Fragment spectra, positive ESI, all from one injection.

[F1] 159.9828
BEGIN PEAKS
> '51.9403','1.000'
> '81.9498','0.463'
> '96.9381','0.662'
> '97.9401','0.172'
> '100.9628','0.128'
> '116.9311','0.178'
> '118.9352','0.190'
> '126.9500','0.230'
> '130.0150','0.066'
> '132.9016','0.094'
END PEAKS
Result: Reads as inorganic or metal-containing ion. It comes off at 1104 s.

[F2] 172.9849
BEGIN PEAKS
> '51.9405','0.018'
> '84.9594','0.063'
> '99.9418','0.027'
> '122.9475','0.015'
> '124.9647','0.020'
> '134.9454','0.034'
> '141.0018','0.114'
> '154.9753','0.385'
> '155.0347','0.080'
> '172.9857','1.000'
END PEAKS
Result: Ion formula probably C3H10O2PS2+. This scan alone may not settle the call. It comes off at 1104 s.

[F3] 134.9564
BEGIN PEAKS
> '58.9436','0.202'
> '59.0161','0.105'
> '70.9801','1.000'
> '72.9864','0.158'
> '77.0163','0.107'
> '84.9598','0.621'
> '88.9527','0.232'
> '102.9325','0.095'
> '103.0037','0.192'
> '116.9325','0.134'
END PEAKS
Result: Reads as inorganic or metal-containing ion. It comes off at 1105 s.

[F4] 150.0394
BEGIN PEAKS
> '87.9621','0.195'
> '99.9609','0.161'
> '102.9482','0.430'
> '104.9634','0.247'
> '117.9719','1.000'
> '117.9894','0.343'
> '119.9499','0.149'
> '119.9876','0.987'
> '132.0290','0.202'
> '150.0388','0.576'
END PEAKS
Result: Precursor loses H2O to 132.0290. It comes off at 1109 s.

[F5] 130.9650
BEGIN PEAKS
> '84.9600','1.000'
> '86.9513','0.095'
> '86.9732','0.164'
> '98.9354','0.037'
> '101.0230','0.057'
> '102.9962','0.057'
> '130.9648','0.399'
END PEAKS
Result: Precursor loses CH2O2 to 84.9600. It comes off at 1110 s.

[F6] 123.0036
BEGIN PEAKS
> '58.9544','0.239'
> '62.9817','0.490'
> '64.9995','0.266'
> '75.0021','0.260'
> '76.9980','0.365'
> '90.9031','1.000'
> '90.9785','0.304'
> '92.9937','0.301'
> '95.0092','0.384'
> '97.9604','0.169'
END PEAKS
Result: Precursor loses CO to 95.0092, CH4O to 90.9785, CH2O2 to 76.9980, C2H4O2 to 62.9817. It comes off at 1110 s.

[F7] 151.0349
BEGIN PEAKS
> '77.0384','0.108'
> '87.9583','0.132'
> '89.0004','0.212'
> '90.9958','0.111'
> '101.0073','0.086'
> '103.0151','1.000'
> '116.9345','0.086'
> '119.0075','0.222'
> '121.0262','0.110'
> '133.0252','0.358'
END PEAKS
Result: Precursor loses H2O to 133.0252. It comes off at 1118 s.

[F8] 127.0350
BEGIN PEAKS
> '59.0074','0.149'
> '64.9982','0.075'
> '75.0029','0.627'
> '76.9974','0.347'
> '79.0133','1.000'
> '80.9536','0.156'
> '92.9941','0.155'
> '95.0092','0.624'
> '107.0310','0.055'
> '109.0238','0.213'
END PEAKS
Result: Probably not a sample metabolite as such: magnesium adduct ion, MgC3H7N2O2+. It comes off at 1121 s.

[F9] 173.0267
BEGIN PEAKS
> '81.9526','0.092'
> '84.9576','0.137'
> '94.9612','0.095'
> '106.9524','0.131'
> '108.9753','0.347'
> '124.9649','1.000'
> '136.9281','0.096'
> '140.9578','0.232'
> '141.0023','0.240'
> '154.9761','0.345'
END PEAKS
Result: Reads as inorganic or metal-containing ion. It comes off at 1121 s.

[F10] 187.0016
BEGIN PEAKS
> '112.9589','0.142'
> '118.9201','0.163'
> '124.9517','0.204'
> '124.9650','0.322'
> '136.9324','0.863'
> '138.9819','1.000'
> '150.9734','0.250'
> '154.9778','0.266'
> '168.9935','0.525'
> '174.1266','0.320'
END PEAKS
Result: Reads as inorganic or metal-containing ion. It comes off at 1122 s.

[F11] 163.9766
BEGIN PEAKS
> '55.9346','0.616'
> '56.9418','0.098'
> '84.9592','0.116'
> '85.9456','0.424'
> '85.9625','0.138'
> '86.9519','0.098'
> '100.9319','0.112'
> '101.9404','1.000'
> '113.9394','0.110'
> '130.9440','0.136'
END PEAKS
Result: Reads as inorganic or metal-containing ion. It comes off at 1122 s.

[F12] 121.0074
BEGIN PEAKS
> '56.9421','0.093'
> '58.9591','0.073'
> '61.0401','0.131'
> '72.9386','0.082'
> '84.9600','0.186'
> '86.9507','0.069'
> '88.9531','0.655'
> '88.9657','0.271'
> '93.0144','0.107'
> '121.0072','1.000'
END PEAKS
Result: Reads as inorganic or metal-containing ion. It comes off at 1122 s.

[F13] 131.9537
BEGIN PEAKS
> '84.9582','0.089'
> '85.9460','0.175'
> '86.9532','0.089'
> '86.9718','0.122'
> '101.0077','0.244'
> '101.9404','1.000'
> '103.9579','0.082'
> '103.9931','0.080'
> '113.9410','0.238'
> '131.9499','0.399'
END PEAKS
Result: Reads as inorganic or metal-containing ion. It comes off at 1125 s.

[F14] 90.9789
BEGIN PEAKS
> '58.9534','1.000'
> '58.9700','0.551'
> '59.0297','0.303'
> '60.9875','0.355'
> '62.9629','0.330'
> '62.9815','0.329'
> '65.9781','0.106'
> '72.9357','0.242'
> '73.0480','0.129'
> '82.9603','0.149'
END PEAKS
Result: Reads as inorganic or metal-containing ion. It comes off at 1125 s.

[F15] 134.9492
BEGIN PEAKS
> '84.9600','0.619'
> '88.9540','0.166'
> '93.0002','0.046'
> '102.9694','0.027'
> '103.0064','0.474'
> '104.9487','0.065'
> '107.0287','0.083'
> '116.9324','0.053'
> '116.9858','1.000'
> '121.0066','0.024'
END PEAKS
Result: Reads as inorganic or metal-containing ion. It comes off at 1129 s.

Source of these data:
Organism: Mus musculus
Acquired on: 6545 Q-TOF LC/MS
Treatment: ARDS, engineered EVs (IL4)
Latitude and longitude as deposited: 40.00 N, 83.02 W
Health: ARDS
Extract: chloroform-methanol-water (1:3:1)
Material: bronchoalveolar lavage fluid
Title: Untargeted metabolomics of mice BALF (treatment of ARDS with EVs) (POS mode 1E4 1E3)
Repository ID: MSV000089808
